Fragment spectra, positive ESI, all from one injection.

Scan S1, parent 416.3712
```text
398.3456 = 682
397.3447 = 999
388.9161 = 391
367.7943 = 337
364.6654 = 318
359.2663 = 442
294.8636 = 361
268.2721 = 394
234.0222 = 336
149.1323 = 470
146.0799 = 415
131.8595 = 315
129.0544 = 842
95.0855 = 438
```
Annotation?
Tentative composition C24H50NO4+. This scan alone may not settle the call. Observed at 35.0 min.

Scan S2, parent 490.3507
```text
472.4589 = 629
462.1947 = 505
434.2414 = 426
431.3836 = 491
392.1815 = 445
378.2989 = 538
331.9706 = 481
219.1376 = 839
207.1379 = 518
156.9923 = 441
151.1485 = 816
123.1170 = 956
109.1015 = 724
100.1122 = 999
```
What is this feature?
Tentative composition C29H48NO5+. Observed at 35.0 min.

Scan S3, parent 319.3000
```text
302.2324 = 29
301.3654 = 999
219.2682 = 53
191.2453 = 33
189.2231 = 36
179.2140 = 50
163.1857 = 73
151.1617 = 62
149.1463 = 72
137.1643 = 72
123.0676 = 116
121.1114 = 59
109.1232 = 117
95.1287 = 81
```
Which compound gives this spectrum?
The ion is C22H39O+. This scan alone may not settle the call. Much of the strong signal is not assigned to this ion. Observed at 33.4 min.

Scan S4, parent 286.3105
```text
286.3102 = 999 precursor
268.2999 = 95 C18H38N+
90.0551 = 24
```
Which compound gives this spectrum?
Tentative composition C18H40NO+. This scan alone may not settle the call. (p = 0.66). Observed at 33.9 min.

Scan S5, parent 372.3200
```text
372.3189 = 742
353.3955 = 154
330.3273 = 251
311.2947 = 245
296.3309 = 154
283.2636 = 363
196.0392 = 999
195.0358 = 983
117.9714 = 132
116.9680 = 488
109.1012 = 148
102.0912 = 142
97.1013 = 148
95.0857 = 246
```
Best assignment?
By mass alone: 109.1012 C8H13+, 97.1013 C7H13+, 95.0857 C7H11+. Observed at 35.1 min.

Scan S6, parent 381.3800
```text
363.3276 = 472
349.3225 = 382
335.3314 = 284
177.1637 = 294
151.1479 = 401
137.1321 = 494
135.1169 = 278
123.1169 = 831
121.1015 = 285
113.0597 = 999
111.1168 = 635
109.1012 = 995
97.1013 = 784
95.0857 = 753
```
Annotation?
By mass alone: 151.1479 C11H19+, 137.1321 C10H17+, 135.1169 C10H15+, 123.1169 C9H15+, 121.1015 C9H13+, 111.1168 C8H15+, 109.1012 C8H13+, 97.1013 C7H13+, 95.0857 C7H11+. Observed at 33.5 min.

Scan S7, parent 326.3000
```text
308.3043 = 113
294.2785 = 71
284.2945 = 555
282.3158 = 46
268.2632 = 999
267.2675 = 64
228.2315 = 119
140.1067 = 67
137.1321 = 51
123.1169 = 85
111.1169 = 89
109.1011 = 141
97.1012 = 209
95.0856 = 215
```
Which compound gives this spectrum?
By mass alone: 123.1169 C9H15+, 111.1169 C8H15+, 109.1011 C8H13+, 97.1012 C7H13+, 95.0856 C7H11+. Observed at 34.8 min.

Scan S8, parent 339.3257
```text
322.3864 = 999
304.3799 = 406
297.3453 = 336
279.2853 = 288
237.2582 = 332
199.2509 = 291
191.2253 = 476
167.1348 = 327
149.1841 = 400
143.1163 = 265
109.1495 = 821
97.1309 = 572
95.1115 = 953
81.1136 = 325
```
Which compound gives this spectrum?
The ion is C22H43O2+. This scan alone may not settle the call. Much of the strong signal is not assigned to this ion. Observed at 33.6 min.

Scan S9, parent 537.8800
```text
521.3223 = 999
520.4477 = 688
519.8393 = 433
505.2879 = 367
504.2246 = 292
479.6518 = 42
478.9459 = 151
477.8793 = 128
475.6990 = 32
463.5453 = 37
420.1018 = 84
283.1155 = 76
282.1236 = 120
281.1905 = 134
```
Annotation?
Likely inorganic or metal-containing ion. This scan alone may not settle the call. (p = 0.78). Observed at 33.7 min.

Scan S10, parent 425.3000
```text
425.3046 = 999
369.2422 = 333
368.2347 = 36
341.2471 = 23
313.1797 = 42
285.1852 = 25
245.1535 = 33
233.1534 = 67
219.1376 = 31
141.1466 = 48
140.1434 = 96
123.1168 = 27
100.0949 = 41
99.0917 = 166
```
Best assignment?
By mass alone: 140.1434 C9H18N+, 123.1168 C9H15+, 99.0917 C5H11N2+. Observed at 34.7 min.

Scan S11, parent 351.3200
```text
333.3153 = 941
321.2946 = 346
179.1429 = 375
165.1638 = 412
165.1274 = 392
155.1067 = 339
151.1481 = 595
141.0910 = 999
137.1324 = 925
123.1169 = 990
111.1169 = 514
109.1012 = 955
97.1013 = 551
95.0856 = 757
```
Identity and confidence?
By mass alone: 151.1481 C11H19+, 137.1324 C10H17+, 123.1169 C9H15+, 111.1169 C8H15+, 109.1012 C8H13+, 97.1013 C7H13+, 95.0856 C7H11+. Observed at 34.5 min.

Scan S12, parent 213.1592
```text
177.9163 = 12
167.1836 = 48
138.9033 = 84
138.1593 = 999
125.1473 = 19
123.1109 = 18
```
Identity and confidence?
Tentative composition C11H21N2O2+. Much of the strong signal is not assigned to this ion. Observed at 34.5 min.

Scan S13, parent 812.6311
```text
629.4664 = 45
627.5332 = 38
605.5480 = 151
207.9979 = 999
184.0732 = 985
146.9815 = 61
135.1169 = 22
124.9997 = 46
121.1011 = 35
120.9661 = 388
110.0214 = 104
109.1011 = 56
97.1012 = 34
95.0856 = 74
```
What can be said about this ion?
By mass alone: 109.1011 C8H13+, 95.0856 C7H11+. Observed at 33.3 min.

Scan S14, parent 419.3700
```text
363.2448 = 245
360.8391 = 528
167.0916 = 286 C6H15O5+
149.0810 = 651 C6H13O4+
133.0860 = 400
131.0702 = 999 C6H11O3+
123.1168 = 329 C9H15+
119.0702 = 295 C5H11O3+
115.0754 = 263 C6H11O2+
109.1012 = 233 C8H13+
101.0600 = 318 C5H9O2+
97.1014 = 188 C7H13+
95.0857 = 155 C7H11+
93.0547 = 226 C3H9O3+
```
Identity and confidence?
C24H51O5+; most likely C24H50O5 as [M+H]+. No structure assigned. (p = 0.80). Observed at 34.7 min.
Possible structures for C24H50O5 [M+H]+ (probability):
CC(C)CCCCCCCCCCCCCCCOCC(O)COCC(O)CO (0.19)
3-(2-hydroxy-3-octadecoxypropoxy)propane-1,2-diol, CCCCCCCCCCCCCCCCCCOCC(O)COCC(O)CO (0.09)
other (0.72)

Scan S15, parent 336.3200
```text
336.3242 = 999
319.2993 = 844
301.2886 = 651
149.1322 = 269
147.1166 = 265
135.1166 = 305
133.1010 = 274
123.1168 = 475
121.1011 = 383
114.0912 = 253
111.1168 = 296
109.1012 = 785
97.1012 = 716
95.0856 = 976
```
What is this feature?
By mass alone: 135.1166 C10H15+, 133.1010 C10H13+, 123.1168 C9H15+, 121.1011 C9H13+, 111.1168 C8H15+, 109.1012 C8H13+, 97.1012 C7H13+, 95.0856 C7H11+. Observed at 34.8 min.

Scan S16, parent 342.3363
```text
342.3366 = 999 precursor
324.3261 = 319 C21H42NO+
314.3418 = 687 C20H44NO+
296.3312 = 19
```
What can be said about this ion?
C21H44NO2+; most likely C21H43NO2 as [M+H]+. No structure assigned. (p = 0.89). Observed at 33.3 min.

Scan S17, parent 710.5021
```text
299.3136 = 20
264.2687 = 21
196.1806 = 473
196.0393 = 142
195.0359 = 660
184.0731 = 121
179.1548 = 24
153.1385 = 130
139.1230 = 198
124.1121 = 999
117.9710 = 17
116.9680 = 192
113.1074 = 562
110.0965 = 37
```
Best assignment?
By mass alone: 153.1385 C9H17N2+, 139.1230 C8H15N2+, 124.1121 C8H14N+, 113.1074 C6H13N2+. Observed at 33.2 min.

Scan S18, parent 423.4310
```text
423.4306 = 999 precursor
405.3723 = 79
377.3781 = 57 C26H49O+
350.3416 = 62 C23H44NO+
284.2949 = 31
183.1491 = 35
169.1335 = 40 C9H17N2O+
155.1542 = 135 C9H19N2+
140.1434 = 727 C9H18N+
123.1169 = 200 C9H15+
112.0758 = 43 C6H10NO+
99.0918 = 947 C5H11N2+
98.0965 = 78 C6H12N+
95.0855 = 25
```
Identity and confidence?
Tentatively N-(2,2,6,6-tetramethylpiperidin-4-yl)octadecanamide, CCCCCCCCCCCCCCCCCC(=O)NC1CC(C)(C)NC(C)(C)C1 or a related isomer (C27H54N2O, [M+H]+). (p = 0.65). Observed at 34.3 min.
Possible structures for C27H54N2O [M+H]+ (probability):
N-(2,2,6,6-tetramethylpiperidin-4-yl)octadecanamide, CCCCCCCCCCCCCCCCCC(=O)NC1CC(C)(C)NC(C)(C)C1 (0.65)
other (0.35)

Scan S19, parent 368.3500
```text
368.3547 = 999 precursor
350.3412 = 139 C23H44NO+
340.3576 = 63 C22H46NO+
326.3416 = 55 C21H44NO+
323.3312 = 39 C22H43O+
322.3460 = 12 C22H44N+
310.3105 = 90 C20H40NO+
298.3105 = 239 C19H40NO+
282.3155 = 95 C19H40N+
123.1171 = 7
111.1170 = 9
109.1011 = 11 C8H13+
97.1013 = 10 C7H13+
95.0858 = 11 C7H11+
```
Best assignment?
Tentative composition C23H46NO2+. This scan alone may not settle the call. (p = 0.61). Observed at 35.0 min.

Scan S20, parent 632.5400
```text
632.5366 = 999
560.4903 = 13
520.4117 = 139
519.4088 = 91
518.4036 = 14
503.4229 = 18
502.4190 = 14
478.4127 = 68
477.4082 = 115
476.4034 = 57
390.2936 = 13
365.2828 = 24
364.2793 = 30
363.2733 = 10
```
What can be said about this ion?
Likely inorganic or metal-containing ion. This scan alone may not settle the call. (p = 0.73). Observed at 34.5 min.

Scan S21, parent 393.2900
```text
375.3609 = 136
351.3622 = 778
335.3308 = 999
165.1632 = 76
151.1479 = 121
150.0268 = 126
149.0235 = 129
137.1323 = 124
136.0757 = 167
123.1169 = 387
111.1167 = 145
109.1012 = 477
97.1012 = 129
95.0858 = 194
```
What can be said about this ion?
By mass alone: 165.1632 C12H21+, 151.1479 C11H19+, 137.1323 C10H17+, 123.1169 C9H15+, 111.1167 C8H15+, 109.1012 C8H13+, 97.1012 C7H13+, 95.0858 C7H11+. Observed at 33.9 min.

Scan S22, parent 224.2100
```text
207.1858 = 208 C13H23N2+
182.1537 = 334
181.1696 = 259 C11H21N2+
167.1540 = 999 C10H19N2+
165.0545 = 255
164.1431 = 332 C11H18N+
164.1063 = 241
153.1384 = 135 C9H17N2+
152.1433 = 218 C10H18N+
138.1281 = 154 C9H16N+
127.1226 = 189 C7H15N2+
125.1071 = 520 C7H13N2+
124.1119 = 189 C8H14N+
98.0965 = 136 C6H12N+
```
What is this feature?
Tentative composition C13H26N3+. This scan alone may not settle the call. (p = 0.68). Observed at 33.5 min.

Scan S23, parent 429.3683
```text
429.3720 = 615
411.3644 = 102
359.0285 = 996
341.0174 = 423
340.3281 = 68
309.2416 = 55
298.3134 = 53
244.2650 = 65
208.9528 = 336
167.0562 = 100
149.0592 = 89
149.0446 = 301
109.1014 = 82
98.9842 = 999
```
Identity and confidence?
Likely siloxane background ion. (p = 0.95). Observed at 35.1 min.

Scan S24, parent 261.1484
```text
243.2121 = 52
243.1732 = 122
243.1348 = 86
219.1320 = 46
205.1209 = 115
204.1736 = 121
191.1798 = 73
177.1636 = 119 C13H21+
177.0925 = 56
162.1278 = 48
149.0601 = 69 C9H9O2+
135.1166 = 63 C10H15+
135.0802 = 999 C9H11O+
121.1010 = 80 C9H13+
```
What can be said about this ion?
The ion is C16H21O3+. This scan alone may not settle the call. (p = 0.96). Observed at 34.0 min.

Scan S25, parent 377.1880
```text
377.1881 = 715 precursor
321.1253 = 999 C17H22O4P+
293.1873 = 13
265.0626 = 415 C13H14O4P+
137.1325 = 11
123.1168 = 19
109.1013 = 22
97.1013 = 13
95.0858 = 14
```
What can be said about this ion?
Tentative composition C21H30O4P+. Class: Organic phosphoric acids and derivatives. (p = 0.65). Observed at 33.2 min.
Possible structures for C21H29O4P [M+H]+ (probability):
bis(4-tert-butylphenyl) methyl phosphate, COP(=O)(Oc1ccc(C(C)(C)C)cc1)Oc1ccc(C(C)(C)C)cc1 (0.10)
bis(2-tert-butylphenyl) methyl phosphate, COP(=O)(Oc1ccccc1C(C)(C)C)Oc1ccccc1C(C)(C)C (0.04)
other (0.86)

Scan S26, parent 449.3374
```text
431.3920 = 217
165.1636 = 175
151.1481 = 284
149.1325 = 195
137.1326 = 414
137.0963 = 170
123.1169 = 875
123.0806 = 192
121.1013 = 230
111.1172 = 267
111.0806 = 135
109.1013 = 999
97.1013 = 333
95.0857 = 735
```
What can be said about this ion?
By mass alone: 165.1636 C12H21+, 151.1481 C11H19+, 149.1325 C11H17+, 137.1326 C10H17+, 137.0963 C9H13O+, 123.1169 C9H15+, 121.1013 C9H13+, 111.1172 C8H15+, 109.1013 C8H13+, 97.1013 C7H13+, 95.0857 C7H11+. Ranked ion formulas (unconfirmed): C26H45N2O4+ (92% of fragment height); C31H45O2+ (92% of fragment height). Observed at 33.5 min.

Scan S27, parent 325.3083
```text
325.3083 = 999 precursor
307.2994 = 339 C21H39O+
289.2890 = 59 C21H37+
139.1117 = 28 C9H15O+
137.1319 = 35 C10H17+
135.1169 = 45 C10H15+
125.0957 = 27 C8H13O+
123.1166 = 63 C9H15+
121.1011 = 46 C9H13+
111.1169 = 44 C8H15+
109.1012 = 103 C8H13+
99.0806 = 24 C6H11O+
97.1013 = 79 C7H13+
95.0855 = 100 C7H11+
```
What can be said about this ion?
C21H41O2+; most likely C21H40O2 as [M+H]+. No structure assigned. Class: Fatty Acyls. (p = 0.93). Observed at 34.9 min.

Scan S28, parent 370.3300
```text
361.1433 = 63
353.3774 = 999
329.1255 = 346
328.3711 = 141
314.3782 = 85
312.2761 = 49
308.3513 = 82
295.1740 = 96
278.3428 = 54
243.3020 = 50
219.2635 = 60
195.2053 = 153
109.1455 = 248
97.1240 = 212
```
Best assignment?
The ion is C22H44NO3+. This scan alone may not settle the call. Much of the strong signal is not assigned to this ion. Observed at 33.7 min.

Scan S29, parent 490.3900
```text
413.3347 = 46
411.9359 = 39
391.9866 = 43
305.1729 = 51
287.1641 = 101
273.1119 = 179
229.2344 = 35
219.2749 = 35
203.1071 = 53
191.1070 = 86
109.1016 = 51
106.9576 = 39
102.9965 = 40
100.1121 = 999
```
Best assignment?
By mass alone: 109.1016 C8H13+, 100.1121 C6H14N+. Ranked ion formulas (unconfirmed): C30H52NO4+ (48% of fragment height). Observed at 34.1 min.

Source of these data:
Organism: Homo sapiens
Acquired on: LTQ Orbitrap Velos
Preparation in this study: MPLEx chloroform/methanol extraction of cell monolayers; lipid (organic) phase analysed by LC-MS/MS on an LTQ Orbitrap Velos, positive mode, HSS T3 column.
Treatment: mock infection
Material: primary human airway epithelial cells
Method: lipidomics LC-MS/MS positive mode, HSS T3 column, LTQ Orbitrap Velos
Time: 0 h
Project: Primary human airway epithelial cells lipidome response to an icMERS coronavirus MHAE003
